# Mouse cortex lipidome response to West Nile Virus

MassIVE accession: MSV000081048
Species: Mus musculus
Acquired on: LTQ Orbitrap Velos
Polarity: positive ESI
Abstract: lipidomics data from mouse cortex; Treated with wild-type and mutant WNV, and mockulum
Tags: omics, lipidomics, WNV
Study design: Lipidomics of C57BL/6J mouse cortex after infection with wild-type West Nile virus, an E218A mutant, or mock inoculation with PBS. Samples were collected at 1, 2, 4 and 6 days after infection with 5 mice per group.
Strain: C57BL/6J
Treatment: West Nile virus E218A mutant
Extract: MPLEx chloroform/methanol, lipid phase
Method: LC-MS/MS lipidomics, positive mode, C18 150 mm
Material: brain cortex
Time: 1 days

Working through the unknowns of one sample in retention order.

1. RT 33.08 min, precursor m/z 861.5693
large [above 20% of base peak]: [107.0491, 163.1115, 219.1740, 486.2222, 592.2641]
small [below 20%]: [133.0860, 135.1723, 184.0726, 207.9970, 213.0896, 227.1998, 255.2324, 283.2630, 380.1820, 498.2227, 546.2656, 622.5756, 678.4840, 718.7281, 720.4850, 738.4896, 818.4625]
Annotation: Small ions: 163.1115 C11H15O+, 107.0491 C7H7O+.

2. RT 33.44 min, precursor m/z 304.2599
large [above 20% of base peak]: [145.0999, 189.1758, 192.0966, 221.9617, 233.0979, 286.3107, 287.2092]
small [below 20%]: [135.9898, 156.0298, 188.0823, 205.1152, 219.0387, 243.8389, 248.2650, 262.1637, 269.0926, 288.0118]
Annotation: The ion is C18H35NNaO+. Another ion of the same compound would help confirm this.

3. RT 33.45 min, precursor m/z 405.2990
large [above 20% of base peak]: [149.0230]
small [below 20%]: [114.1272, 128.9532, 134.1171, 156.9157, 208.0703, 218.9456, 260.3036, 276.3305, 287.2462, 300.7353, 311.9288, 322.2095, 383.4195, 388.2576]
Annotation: Tentative composition C25H41O4+.
Annotated peaks: 149.0230: C8H5O3+

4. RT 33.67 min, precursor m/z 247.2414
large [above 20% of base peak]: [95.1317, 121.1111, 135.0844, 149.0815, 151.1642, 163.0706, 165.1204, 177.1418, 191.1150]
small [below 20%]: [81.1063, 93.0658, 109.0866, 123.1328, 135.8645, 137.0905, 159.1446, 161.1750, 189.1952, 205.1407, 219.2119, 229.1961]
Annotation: The ion is C18H31+. A better scan would help confirm this. Much of the strong signal is not assigned to this ion.

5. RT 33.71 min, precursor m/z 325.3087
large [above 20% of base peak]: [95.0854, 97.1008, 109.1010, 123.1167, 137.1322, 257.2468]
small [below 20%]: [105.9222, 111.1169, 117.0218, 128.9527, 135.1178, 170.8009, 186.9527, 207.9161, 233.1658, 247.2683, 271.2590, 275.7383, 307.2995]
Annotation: Tentative composition C21H41O2+.
Annotated peaks: 95.0854: C7H11+; 97.1008: C7H13+; 109.1010: C8H13+; 111.1169: C8H15+; 123.1167: C9H15+; 137.1322: C10H17+; 257.2468: C16H33O2+ (loss of C5H8); 307.2995: C21H39O+ (loss of H2O)

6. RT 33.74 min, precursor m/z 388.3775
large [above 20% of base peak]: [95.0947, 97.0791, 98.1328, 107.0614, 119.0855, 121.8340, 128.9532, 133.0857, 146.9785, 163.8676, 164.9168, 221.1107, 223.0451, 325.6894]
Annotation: Small ions: 133.0857 C6H13O3+, 119.0855 C9H11+. Often a marker: 133.0857 (polyethylene glycol unit); isomers are possible.

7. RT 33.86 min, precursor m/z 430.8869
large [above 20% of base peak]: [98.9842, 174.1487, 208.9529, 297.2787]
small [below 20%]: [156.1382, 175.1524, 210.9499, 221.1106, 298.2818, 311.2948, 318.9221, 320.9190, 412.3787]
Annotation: Reads as inorganic or metal-containing ion.

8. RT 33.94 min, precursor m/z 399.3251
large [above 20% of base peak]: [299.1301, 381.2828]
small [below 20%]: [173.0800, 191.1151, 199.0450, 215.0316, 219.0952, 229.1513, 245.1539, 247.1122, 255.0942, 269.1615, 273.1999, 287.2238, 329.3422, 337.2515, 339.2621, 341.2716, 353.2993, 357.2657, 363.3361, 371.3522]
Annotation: Tentative composition C27H43O2+. A better scan would help confirm this. Much of the strong signal is not assigned to this ion.

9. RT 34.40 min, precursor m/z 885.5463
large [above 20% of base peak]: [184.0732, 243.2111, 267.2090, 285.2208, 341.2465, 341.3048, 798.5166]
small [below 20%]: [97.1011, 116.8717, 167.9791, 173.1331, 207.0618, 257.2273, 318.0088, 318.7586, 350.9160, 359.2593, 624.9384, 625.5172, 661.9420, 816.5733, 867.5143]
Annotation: Small ions: 173.1331 C13H17+, 97.1011 C7H13+.

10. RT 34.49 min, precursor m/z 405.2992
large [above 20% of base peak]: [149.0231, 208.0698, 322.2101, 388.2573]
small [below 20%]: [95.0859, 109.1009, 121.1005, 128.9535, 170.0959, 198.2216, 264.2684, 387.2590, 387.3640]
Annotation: Tentative composition C25H41O4+.

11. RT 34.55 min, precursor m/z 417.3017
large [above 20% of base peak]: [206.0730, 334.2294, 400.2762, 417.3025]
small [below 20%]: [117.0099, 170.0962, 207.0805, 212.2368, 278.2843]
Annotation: Mass differences fit NH3 to 400.2762. Small ions: 170.0962 C12H12N+. Candidate ion formulas, none certain: C26H42ClN2+ 0.35.

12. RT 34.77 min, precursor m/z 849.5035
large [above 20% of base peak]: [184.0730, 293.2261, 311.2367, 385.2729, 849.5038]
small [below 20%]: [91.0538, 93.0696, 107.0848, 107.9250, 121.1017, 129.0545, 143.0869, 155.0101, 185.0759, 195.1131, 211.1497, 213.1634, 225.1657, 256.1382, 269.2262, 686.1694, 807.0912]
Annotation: Small ions: 129.0545 C6H9O3+, 121.1017 C9H13+, 107.0848 C8H11+, 93.0696 C7H9+, 91.0538 C7H7+.

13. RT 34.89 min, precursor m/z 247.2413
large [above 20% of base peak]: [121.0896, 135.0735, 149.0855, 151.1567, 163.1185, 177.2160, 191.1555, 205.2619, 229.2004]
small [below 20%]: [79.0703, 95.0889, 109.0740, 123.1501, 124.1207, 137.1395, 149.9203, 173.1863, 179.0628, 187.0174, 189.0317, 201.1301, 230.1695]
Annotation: The ion is C18H31+. A better scan would help confirm this. Much of the strong signal is not assigned to this ion.

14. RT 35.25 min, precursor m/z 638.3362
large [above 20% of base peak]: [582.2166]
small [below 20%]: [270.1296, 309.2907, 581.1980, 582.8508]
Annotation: Tentative composition C33H54NO7P2+. Another ion of the same compound would help confirm this. Much of the strong signal is not assigned to this ion.

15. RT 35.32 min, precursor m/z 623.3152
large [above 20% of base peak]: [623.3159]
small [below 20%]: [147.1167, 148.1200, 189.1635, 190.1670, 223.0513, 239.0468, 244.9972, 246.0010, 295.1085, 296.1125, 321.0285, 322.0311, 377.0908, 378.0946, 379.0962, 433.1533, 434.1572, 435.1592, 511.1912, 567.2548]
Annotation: Tentative composition C33H51O7P2+. The selected precursor is its M+2 isotope peak.
